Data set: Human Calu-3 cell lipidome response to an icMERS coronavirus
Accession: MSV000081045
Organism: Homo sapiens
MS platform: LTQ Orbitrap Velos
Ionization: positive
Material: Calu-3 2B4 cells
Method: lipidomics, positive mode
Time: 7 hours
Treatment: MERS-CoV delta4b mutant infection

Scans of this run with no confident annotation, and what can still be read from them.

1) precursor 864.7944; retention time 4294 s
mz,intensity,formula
537.611,4,
549.613,2,
551.609,24,C38H79O+
563.656,25,
565.615,75,
577.615,73,
579.611,8,
591.604,100,C40H79O2+
593.575,3,
605.621,11,C41H81O2+
619.644,3,
847.809,12,
ID: Tentative composition C54H106NO6+. Estimated probability 0.73.

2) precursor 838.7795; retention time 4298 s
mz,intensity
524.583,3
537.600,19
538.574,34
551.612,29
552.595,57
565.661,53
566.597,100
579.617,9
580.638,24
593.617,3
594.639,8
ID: Tentative composition C52H104NO6+.

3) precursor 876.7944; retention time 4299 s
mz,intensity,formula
549.604,2,
551.608,7,
575.660,19,
577.589,100,C39H77O2+
578.199,3,
579.588,20,
603.591,42,
605.596,12,
859.797,10,
ID: Tentative composition C55H106NO6+. Estimated probability 0.64.

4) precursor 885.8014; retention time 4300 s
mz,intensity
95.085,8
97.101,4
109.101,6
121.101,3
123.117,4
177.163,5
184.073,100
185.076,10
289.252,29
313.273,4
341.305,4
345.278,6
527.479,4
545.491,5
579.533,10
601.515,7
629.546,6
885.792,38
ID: By mass alone: 109.101 C8H13+, 95.085 C7H11+.

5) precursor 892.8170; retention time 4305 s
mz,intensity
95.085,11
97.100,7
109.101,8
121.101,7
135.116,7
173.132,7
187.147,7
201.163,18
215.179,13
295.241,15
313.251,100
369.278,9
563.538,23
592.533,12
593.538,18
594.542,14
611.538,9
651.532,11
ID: Tentative composition C56H108NO6+.

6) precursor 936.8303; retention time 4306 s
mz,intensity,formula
184.073,23,C9H12O4+•
199.147,13,C15H19+
213.163,16,C16H21+
269.227,12,
283.240,12,
293.226,28,C22H29+
294.228,15,
311.235,100,C22H31O+
312.239,38,
341.305,15,C21H41O3+
607.563,20,C39H75O4+
608.567,31,
628.543,13,C41H72O4+•
629.537,22,C40H71NO4+•
650.518,19,
651.523,29,
652.535,18,
679.555,17,
ID: Tentative composition C61H110NO5+. A better scan would help confirm this. Estimated probability 0.72.

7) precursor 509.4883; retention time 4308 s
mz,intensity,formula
95.085,25,C7H11+
97.101,17,C7H13+
99.116,9,C7H15+
109.100,21,C8H13+
111.116,12,C8H15+
113.132,5,C8H17+
123.116,15,C9H15+
137.132,7,C10H17+
193.193,3,
211.205,33,C14H27O+
229.215,8,C14H29O2+
269.246,15,C17H33O2+
273.975,7,
315.002,6,
348.871,8,
366.883,5,
450.976,45,
509.491,100,C33H65O3+ precursor
ID: Tentative composition C33H65O3+. A better scan would help confirm this. Estimated probability 0.76.

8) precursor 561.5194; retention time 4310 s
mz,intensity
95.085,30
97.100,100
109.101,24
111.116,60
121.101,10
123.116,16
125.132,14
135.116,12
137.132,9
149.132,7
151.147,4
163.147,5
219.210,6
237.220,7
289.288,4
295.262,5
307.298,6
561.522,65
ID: Tentative formulas, best first: C37H69O3+ 0.87. Under C37H69O3+: peaks explained: 307.298 C21H39O+, 295.262 C19H35O2+, 237.220 C16H29O+, 219.210 C16H27+, 163.147 C12H19+, 149.132 C11H17+, 137.132 C10H17+, 135.116 C10H15+, 125.132 C9H17+, 123.116 C9H15+, 121.101 C9H13+, 111.116 C8H15+, 109.101 C8H13+, 97.100 C7H13+, 95.085 C7H11+.

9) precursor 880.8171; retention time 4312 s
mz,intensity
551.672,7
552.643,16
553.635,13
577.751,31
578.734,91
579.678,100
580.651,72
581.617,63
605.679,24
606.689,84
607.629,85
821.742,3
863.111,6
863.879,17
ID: Tentative composition C55H108NO6+. The selected precursor is its M+2 isotope peak.

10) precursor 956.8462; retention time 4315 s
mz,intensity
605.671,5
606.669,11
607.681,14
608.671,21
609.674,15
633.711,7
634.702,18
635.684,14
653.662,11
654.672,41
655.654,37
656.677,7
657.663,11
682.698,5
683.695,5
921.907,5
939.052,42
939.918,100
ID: Tentative composition C61H112NO6+. The selected precursor is its M+2 isotope peak.

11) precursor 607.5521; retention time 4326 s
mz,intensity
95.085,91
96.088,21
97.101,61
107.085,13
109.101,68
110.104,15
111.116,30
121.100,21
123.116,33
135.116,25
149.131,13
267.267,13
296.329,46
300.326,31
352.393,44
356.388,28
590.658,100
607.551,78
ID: By mass alone: 149.131 C11H17+, 135.116 C10H15+, 123.116 C9H15+, 111.116 C8H15+, 109.101 C8H13+, 107.085 C8H11+, 97.101 C7H13+, 95.085 C7H11+.

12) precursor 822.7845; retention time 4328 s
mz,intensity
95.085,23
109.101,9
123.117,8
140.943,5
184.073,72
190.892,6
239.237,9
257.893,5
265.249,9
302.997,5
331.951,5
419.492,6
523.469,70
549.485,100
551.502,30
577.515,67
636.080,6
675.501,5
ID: By mass alone: 123.117 C9H15+, 109.101 C8H13+, 95.085 C7H11+.

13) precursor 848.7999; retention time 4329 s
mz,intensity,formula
95.085,16,C7H11+
109.100,13,C8H13+
111.116,5,C8H15+
121.101,8,C9H13+
123.117,7,C9H15+
135.116,10,C10H15+
184.072,29,C9H12O4+•
237.221,10,C16H29O+
239.236,6,C16H31O+
265.253,16,C18H33O+
398.995,27,
549.485,100,C35H65O4+
551.500,12,C35H67O4+
575.501,69,
577.516,57,C37H69O4+
603.532,29,
672.947,15,
848.807,8,C54H106NO5+ precursor
ID: Tentative composition C54H106NO5+.

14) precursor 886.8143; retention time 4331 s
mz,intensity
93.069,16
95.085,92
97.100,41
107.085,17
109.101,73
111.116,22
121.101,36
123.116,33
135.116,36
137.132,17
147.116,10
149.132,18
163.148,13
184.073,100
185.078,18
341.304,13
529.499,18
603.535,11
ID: By mass alone: 163.148 C12H19+, 149.132 C11H17+, 147.116 C11H15+, 137.132 C10H17+, 135.116 C10H15+, 123.116 C9H15+, 121.101 C9H13+, 111.116 C8H15+, 109.101 C8H13+, 107.085 C8H11+, 97.100 C7H13+, 95.085 C7H11+, 93.069 C7H9+.

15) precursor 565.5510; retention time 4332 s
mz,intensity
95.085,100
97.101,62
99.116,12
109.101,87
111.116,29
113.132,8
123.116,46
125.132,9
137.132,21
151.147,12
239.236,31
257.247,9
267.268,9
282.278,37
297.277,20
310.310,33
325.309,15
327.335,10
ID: Tentative formulas, best first: C37H73O3+ 0.74. The first would be C37H72O3 as [M+H]+. Under C37H73O3+: main product ions: 325.309 C21H41O2+, 297.277 C19H37O2+, 267.268 C18H35O+, 257.247 C16H33O2+, 239.236 C16H31O+, 151.147 C11H19+, 137.132 C10H17+, 125.132 C9H17+, 123.116 C9H15+, 113.132 C8H17+, 111.116 C8H15+, 109.101 C8H13+, 99.116 C7H15+, 97.101 C7H13+, 95.085 C7H11+.

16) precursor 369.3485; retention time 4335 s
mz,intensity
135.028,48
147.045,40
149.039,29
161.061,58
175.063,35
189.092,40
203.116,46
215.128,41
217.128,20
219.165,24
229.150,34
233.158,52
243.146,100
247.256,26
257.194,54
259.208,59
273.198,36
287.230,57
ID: The ion is C27H45+. A better scan would help confirm this. Much of the strong signal is not assigned to this ion.

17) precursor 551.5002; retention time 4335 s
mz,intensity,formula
95.085,33,C7H11+
97.101,11,C7H13+
99.080,1,
109.101,23,C8H13+
111.116,5,C8H15+
121.101,1,
123.116,15,C9H15+
125.132,3,C9H17+
137.132,8,C10H17+
151.148,3,C11H19+
165.163,2,C12H21+
211.206,1,
221.226,4,C16H29+
239.236,23,C16H31O+
383.138,1,
439.201,4,
495.263,8,
551.500,100,C35H67O4+ precursor
ID: The ion is C35H67O4+. Class: Glycerolipids. Estimated probability 1.00.

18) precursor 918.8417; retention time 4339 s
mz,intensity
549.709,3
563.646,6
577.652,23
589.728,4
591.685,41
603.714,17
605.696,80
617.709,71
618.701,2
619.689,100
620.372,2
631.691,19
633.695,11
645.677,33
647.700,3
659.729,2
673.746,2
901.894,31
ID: Tentative composition C58H112NO6+.

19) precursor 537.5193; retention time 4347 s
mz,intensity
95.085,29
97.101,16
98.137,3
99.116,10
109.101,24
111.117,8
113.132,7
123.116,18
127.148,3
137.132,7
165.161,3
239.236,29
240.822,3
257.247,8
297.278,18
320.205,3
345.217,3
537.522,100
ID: Tentative formulas, best first: C35H69O3+ 0.77. The first would be C35H68O3 as [M+H]+. Under C35H69O3+: assigned ions: 297.278 C19H37O2+, 257.247 C16H33O2+, 239.236 C16H31O+, 137.132 C10H17+, 127.148 C9H19+, 123.116 C9H15+, 113.132 C8H17+, 111.117 C8H15+, 109.101 C8H13+, 99.116 C7H15+, 97.101 C7H13+, 95.085 C7H11+.

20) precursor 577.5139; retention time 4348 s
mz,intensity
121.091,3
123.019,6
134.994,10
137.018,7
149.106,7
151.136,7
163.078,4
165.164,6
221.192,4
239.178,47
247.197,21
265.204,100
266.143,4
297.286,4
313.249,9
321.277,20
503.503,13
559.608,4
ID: The ion is C37H69O4+. A better scan would help confirm this.

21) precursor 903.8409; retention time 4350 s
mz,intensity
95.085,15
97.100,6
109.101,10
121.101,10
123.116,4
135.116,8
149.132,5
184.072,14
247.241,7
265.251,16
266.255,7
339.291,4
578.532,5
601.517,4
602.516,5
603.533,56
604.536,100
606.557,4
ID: By mass alone: 149.132 C11H17+, 135.116 C10H15+, 121.101 C9H13+, 109.101 C8H13+, 97.100 C7H13+, 95.085 C7H11+.

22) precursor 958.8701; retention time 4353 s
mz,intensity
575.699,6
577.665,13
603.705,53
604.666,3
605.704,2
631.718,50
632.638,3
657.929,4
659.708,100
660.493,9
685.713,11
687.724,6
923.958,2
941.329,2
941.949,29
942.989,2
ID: The ion is C61H116NO6+. A better scan would help confirm this.

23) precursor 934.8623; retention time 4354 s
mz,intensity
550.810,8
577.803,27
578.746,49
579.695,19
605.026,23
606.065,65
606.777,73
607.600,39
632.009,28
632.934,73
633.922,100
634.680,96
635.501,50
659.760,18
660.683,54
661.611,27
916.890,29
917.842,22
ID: Tentative composition C59H114NO6+. The selected precursor is its M+2 isotope peak.

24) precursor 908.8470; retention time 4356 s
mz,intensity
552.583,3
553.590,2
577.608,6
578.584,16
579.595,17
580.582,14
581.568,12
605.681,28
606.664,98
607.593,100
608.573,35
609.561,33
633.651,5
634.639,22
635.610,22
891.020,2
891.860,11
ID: Tentative composition C57H112NO6+. The selected precursor is its M+2 isotope peak.

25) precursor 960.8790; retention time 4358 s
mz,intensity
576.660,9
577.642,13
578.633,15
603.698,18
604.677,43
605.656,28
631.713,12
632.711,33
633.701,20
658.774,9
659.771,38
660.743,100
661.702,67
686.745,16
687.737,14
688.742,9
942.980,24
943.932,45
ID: Tentative composition C61H116NO6+. The selected precursor is its M+2 isotope peak.
